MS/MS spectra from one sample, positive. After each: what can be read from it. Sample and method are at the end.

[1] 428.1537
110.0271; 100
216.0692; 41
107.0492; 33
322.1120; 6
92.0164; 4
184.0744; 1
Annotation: Tentative formulas, best first: C23H26NO5S+ (score 0.84, explains 96%). The first would be C23H25NO5S as [M+H]+. Assuming C23H26NO5S+: peaks explained: 322.1120 C16H20NO4S+, 216.0692 C9H14NO3S+, 110.0271 C2H8NO2S+, 107.0492 C7H7O+, 92.0164 C2H6NOS+. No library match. Retention 2.4 min.

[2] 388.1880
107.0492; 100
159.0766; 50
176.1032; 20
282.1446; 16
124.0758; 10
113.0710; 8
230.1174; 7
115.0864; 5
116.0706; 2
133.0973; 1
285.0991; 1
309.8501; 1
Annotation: Low-mass fragments fit 159.0766 C6H11N2O3+, 115.0864 C5H11N2O+, 113.0710 C5H9N2O+. Tentative formulas, best first: C20H26N3O5+ (score 0.37, explains 98%). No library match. Retention 2.2 min.

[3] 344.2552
86.0966; 100 (C5H12N+)
185.1650; 80 (C10H21N2O+)
213.1600; 38 (C11H21N2O2+)
231.1708; 10 (C11H23N2O3+)
107.0493; 4 (C7H7O+)
132.1021; 4 (C6H14NO2+)
91.0542; 2
182.1545; 2
238.1272; 2
108.0810; 1
109.0844; 1
108.0523; 1
Annotation: [M+H]+ of C17H33N3O4; a weak lead is Val-Leu-Ile, CCC(C)C(NC(=O)C(CC(C)C)NC(=O)C(N)C(C)C)C(=O)O or something close to it. Likely class: Polypeptides. Retention 2.4 min.

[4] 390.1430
284.1003; 100 (C13H15N3NaO3+)
178.0587; 85 (C6H9N3NaO2+)
216.0635; 37 (C10H11NNaO3+)
107.0490; 28 (C7H7O+)
110.0213; 19 (C3H5NNaO2+)
129.0313; 17 (C7H6NaO+)
390.1450; 14 (C20H21N3NaO4+ (precursor))
278.1158; 4
190.0847; 3
296.1253; 3
132.0530; 2
322.1046; 2
143.1137; 2
93.1107; 2
81.0046; 2
Annotation: Likely formula C20H21N3O4 ([M+Na]+, ion C20H21N3NaO4+). Retention 2.6 min.

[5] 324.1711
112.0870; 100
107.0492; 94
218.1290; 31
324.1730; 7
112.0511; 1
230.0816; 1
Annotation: Tentative formulas, best first: C19H22N3O2+ (score 0.89, explains 96%). The first would be C19H21N3O2 as [M+H]+. Assuming C19H22N3O2+: assigned ions: 218.1290 C12H16N3O+, 112.0870 C5H10N3+, 107.0492 C7H7O+. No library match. Retention 2.3 min.

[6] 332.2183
173.1286; 100 (C8H17N2O2+)
86.0966; 31 (C5H12N+)
201.1234; 19 (C9H17N2O3+)
87.0556; 8 (C3H7N2O+)
128.1073; 5 (C7H14NO+)
132.1020; 4 (C6H14NO2+)
245.1867; 3
Annotation: [M+H]+ of C15H29N3O5; a weak lead is Ser-Ile-Leu, CCC(C)C(NC(=O)C(N)CO)C(=O)NC(CC(C)C)C(=O)O or something close to it. Likely class: Carboxylic acids and derivatives. Retention 2.3 min.
Ranked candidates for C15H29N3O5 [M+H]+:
  Ser-Ile-Ile, CCC(C)C(NC(=O)C(NC(=O)C(N)CO)C(C)CC)C(=O)O (0.16)
  Ser-Ile-Leu, CCC(C)C(NC(=O)C(N)CO)C(=O)NC(CC(C)C)C(=O)O (0.10)
  Ser-Leu-Leu, CC(C)CC(NC(=O)C(CC(C)C)NC(=O)C(N)CO)C(=O)O (0.04)
  Ser-Leu-Ile, CCC(C)C(NC(=O)C(CC(C)C)NC(=O)C(N)CO)C(=O)O (0.04)
  something else (0.66)

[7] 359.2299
86.0965; 100 (C5H12N+)
200.1394; 98 (C9H18N3O2+)
228.1349; 28 (C10H18N3O3+)
155.1178; 26 (C8H15N2O+)
183.1129; 24 (C9H15N2O2+)
141.1020; 13 (C7H13N2O+)
246.1454; 8 (C10H20N3O4+)
132.1022; 4 (C6H14NO2+)
87.0552; 4
166.0862; 4
187.1079; 3
229.1167; 3
296.1967; 3
212.0923; 2
163.8365; 2
107.0490; 2
245.1847; 2
Annotation: [M+H]+ of C16H30N4O5; a weak lead is Asn-Leu-Ile, CCC(C)C(NC(=O)C(CC(C)C)NC(=O)C(N)CC(N)=O)C(=O)O or something close to it. Likely class: Polypeptides. Retention 2.2 min.

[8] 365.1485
365.1485; 100 (C19H22N2NaO4+ (precursor))
259.1054; 90 (C12H16N2NaO3+)
241.0952; 78 (C12H14N2NaO2+)
152.0321; 49 (C5H7NNaO3+)
258.0736; 45 (C12H13NNaO4+)
214.0841; 42 (C11H13NNaO2+)
347.1383; 22 (C19H20N2NaO3+)
107.0493; 19 (C7H7O+)
242.0790; 13 (C12H13NNaO3+)
171.0647; 4 (C8H11O4+)
Annotation: Likely formula C19H22N2O4 ([M+Na]+, ion C19H22N2NaO4+). Likely class: Carboxylic acids and derivatives. Another ion of the same compound would help confirm this. Retention 2.4 min.

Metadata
Sample origin: Cucumis melo
Instrument: Q Exactive
Study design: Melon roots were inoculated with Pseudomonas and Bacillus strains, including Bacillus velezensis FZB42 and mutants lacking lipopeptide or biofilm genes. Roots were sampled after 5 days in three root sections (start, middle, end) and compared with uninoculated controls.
Time: 5 days
Material: root, middle section
Dataset: bacterized roots
Tags: Bacterized melon roots
